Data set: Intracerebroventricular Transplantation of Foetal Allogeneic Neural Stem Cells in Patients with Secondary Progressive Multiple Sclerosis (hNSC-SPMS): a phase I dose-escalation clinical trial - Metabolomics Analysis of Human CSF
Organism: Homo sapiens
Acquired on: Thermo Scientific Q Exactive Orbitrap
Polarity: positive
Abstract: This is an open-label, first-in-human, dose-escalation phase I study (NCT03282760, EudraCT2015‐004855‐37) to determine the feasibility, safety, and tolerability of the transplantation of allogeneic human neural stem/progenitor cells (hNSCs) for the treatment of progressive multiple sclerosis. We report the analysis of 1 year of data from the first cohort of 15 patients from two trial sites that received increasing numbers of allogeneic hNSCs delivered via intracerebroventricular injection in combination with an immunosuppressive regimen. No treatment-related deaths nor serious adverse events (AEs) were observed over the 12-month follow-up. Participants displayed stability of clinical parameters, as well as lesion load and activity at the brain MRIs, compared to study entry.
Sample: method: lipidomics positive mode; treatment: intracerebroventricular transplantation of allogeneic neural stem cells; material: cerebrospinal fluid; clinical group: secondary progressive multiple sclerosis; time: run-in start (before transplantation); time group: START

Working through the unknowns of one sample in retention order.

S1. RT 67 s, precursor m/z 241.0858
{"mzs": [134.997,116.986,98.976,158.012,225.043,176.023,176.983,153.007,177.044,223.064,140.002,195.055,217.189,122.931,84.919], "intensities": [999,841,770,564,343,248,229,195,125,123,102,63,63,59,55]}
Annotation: Likely calcium adduct ion: CaC9H17N2O3+. The spectrum may be mixed.

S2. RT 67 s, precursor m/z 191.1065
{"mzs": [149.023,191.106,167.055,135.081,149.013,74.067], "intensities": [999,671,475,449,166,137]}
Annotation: The ion is C12H15O2+. Another ion of the same compound would help confirm this. Some main peaks are unassigned, so the spectrum may be mixed. The spectrum may be mixed.

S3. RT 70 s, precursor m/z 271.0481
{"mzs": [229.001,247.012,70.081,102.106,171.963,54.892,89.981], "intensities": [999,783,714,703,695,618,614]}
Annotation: Ion formula probably C11H12ClN2O4+. Another ion of the same compound would help confirm this. Some main peaks are unassigned, so the spectrum may be mixed.

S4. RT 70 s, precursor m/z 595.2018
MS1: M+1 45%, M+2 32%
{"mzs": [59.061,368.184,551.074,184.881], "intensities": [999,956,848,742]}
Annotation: Ion formula probably C28H28N8NaO6+.
Peak formulas, by exact mass: 59.061: C2H7N2+

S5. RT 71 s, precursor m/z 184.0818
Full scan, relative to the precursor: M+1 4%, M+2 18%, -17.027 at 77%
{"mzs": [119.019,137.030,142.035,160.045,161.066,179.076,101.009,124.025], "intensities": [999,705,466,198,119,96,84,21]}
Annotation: Likely magnesium adduct ion: MgC7H14NO3+.

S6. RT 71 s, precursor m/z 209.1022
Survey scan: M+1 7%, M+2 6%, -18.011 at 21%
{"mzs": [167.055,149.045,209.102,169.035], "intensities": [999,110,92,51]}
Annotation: Ion formula probably C8H17O6+.
Peak formulas, by exact mass: 149.045: C5H9O5+ (loss of C3H8O) | 167.055: C5H11O6+ (loss of C3H6) | 209.102: C8H17O6+ precursor
Chance of each structure for C8H16O6 [M+H]+: propan-2-yl (2S,3R,4R)-2,3,4,5-tetrahydroxypentanoate, CC(C)OC(=O)C(O)C(O)C(O)CO 0.19 | not listed 0.81

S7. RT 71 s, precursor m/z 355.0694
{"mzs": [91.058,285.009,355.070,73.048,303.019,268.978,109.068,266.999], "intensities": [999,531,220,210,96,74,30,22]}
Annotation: Reads as siloxane background ion.

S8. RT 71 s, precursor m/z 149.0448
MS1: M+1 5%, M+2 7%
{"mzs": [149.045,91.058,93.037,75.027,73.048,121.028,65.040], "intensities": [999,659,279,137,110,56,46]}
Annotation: The ion is C5H9O5+. Another ion of the same compound would help confirm this.

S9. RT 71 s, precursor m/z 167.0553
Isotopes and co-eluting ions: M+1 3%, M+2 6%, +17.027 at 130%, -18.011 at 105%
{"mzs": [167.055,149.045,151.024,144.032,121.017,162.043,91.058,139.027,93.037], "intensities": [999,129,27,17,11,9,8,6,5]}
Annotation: Tentatively Xylonic acid, O=C(O)C(O)C(O)C(O)CO (C5H10O6, [M+H]+).
Peak formulas, by exact mass: 149.045: C5H9O5+ (loss of H2O) | 151.024: C4H7O6+ (loss of CH4) | 167.055: C5H11O6+ precursor
Chance of each structure for C5H10O6 [M+H]+: Xylonic acid, O=C(O)C(O)C(O)C(O)CO 0.70 | not listed 0.30

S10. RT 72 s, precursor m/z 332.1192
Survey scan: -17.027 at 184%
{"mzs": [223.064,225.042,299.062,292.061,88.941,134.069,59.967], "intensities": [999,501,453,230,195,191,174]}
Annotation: Reads as siloxane background ion.

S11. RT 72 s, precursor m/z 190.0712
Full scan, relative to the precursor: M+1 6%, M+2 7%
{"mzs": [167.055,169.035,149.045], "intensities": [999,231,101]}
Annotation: Reads as siloxane background ion.

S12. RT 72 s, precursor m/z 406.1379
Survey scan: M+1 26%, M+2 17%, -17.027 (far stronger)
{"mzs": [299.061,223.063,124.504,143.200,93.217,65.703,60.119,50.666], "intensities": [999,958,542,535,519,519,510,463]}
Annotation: Reads as siloxane background ion.

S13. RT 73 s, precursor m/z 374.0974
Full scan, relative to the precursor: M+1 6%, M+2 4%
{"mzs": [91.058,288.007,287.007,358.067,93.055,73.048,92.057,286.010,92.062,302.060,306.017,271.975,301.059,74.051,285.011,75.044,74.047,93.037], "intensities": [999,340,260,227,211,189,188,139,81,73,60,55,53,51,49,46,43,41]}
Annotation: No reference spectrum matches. Candidate ion formulas, none certain: C15H18F2N3O4S+, score 0.60. If right, neutral C15H17F2N3O4S, [M+H]+. Under C15H18F2N3O4S+: peaks explained: 358.067 C14H14F2N3O4S+, 302.060 C11H13FN3O4S+, 286.010 C10H6F2N3O3S+, 93.055 C3H9O3+, 93.037 C3H9OS+, 91.058 C4H11S+, 75.044 C3H7O2+.

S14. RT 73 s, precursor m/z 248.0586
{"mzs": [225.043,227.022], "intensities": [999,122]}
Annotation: Reads as siloxane background ion.

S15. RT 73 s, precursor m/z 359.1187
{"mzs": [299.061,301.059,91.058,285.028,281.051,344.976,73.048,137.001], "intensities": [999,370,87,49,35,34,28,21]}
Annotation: Reads as siloxane background ion. The spectrum may be mixed.

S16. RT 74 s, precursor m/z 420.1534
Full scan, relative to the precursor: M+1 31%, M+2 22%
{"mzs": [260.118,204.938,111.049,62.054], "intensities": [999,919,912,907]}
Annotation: Reads as siloxane background ion. A better scan would help confirm this.

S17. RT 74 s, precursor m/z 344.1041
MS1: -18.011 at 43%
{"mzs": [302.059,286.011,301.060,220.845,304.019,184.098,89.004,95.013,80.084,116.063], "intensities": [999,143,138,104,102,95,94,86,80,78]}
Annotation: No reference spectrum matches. No formula scored well. Mass differences fit C3H6 to 302.059.

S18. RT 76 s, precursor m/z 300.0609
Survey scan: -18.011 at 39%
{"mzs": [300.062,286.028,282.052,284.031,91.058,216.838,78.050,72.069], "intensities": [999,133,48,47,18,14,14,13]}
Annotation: Ion formula probably C12H15NO6P+. May be an in-source fragment.

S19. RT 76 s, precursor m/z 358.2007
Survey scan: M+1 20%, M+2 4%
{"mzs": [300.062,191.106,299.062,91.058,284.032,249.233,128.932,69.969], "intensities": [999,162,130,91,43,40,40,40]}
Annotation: Ion formula probably C21H28NO4+. Some main peaks are unassigned, so the spectrum may be mixed.

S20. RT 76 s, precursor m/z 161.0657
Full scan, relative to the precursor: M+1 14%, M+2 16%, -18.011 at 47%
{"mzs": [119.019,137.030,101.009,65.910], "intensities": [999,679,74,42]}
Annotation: Likely magnesium adduct ion: MgC5H13O4+.

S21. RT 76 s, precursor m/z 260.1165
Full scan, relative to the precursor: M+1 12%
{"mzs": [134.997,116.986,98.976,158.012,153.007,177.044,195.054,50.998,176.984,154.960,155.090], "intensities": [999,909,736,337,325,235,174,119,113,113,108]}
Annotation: Likely calcium adduct ion: CaC10H22NO4+.

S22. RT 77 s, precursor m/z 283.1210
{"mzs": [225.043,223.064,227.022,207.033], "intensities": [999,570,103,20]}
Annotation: Reads as siloxane background ion.

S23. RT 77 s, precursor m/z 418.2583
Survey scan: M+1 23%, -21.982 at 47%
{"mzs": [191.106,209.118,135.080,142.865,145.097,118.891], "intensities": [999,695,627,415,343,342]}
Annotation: Ion formula probably C24H36NO5+.
Peak formulas, by exact mass: 135.080: C9H11O+ | 191.106: C12H15O2+ | 209.118: C12H17O3+
Chance of each structure for C24H32O5 [M+NH4]+: CC(C)OCC(O)COc1ccc(C(C)(C)c2ccc(OCC3CO3)cc2)cc1 (in silico) 0.14 | not listed 0.86

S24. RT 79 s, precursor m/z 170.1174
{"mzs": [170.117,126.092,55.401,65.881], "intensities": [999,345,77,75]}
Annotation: The ion is C9H16NO2+. A better scan would help confirm this. The spectrum may be mixed.
Peak formulas, by exact mass: 126.092: C7H12NO+ (loss of C2H4O) | 170.117: C9H16NO2+ precursor

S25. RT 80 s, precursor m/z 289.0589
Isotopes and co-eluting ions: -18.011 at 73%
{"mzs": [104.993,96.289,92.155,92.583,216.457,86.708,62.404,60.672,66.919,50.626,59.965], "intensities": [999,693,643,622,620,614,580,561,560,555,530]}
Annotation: Ion formula probably C11H14ClN2O5+. A better scan would help confirm this. Some main peaks are unassigned, so the spectrum may be mixed.
